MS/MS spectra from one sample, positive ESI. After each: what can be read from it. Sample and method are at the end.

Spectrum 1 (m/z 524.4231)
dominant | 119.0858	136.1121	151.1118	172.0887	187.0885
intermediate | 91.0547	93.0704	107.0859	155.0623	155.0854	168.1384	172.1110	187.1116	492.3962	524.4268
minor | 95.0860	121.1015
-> By mass alone: 151.1118 C10H15O+, 136.1121 C9H14N+, 119.0858 C9H11+, 107.0859 C8H11+, 93.0704 C7H9+. RT 887 s.

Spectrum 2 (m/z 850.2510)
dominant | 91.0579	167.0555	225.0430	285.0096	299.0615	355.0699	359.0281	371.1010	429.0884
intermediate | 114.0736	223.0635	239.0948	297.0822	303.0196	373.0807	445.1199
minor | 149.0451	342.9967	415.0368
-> Reads as siloxane background ion. RT 887 s.

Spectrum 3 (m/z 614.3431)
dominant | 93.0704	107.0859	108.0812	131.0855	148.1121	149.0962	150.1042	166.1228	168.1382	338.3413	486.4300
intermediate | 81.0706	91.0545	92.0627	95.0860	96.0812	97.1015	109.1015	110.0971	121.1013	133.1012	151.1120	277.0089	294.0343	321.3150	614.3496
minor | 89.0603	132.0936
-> Formula candidates: C33H48N3O8+ (84% of fragment height). By mass alone: 166.1228 C10H16NO+, 149.0962 C10H13O+, 148.1121 C10H14N+, 108.0812 C7H10N+, 107.0859 C8H11+. RT 889 s.

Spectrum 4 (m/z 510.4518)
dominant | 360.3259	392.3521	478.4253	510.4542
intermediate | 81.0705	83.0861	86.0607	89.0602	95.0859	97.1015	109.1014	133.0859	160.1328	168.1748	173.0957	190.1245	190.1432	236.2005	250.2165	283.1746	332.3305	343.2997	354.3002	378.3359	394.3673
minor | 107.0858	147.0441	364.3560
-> Tentative composition C31H60NO4+. RT 892 s.

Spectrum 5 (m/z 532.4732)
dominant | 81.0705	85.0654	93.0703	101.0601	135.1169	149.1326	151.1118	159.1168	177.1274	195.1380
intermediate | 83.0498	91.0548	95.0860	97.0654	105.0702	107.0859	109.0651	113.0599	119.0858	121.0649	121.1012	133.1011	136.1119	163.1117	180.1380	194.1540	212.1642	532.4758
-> Formula candidates: C34H62NO3+ (96% of fragment height). If right, neutral C34H61NO3, [M+H]+. By mass alone: 159.1168 C12H15+, 151.1118 C10H15O+, 101.0601 C5H9O2+, 85.0654 C5H9O+, 81.0705 C6H9+. RT 893 s.

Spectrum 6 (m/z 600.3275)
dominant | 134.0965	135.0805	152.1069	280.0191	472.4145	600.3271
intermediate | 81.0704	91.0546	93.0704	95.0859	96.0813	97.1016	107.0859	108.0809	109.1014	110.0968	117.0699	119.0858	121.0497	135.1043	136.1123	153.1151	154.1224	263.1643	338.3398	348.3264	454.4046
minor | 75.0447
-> By mass alone: 152.1069 C9H14NO+, 135.0805 C9H11O+, 134.0965 C9H12N+, 107.0859 C8H11+, 93.0704 C7H9+. RT 893 s.

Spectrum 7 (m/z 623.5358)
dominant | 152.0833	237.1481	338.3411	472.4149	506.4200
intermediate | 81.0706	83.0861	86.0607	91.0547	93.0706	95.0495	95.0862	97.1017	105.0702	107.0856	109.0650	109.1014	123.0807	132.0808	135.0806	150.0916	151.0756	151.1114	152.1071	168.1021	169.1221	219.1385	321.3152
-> By mass alone: 152.1071 C9H14NO+, 150.0916 C9H12NO+, 109.0650 C7H9O+, 86.0607 C4H8NO+, 83.0861 C6H11+. RT 895 s.

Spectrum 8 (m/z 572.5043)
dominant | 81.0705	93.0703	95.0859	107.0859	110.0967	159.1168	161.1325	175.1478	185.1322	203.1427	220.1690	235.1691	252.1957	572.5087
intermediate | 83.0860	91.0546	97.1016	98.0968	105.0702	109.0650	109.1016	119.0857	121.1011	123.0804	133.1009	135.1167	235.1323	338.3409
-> By mass alone: 161.1325 C12H17+, 159.1168 C12H15+, 110.0967 C7H12N+, 107.0859 C8H11+, 81.0705 C6H9+. RT 897 s.

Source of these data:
Source given for the study: Microbiota
Instrument: Q Exactive
This injection: method: Q Exactive; material: coral reef dissolved organic matter
Title: 190325 TX CU18 MCSMAC MeOH H20 FA
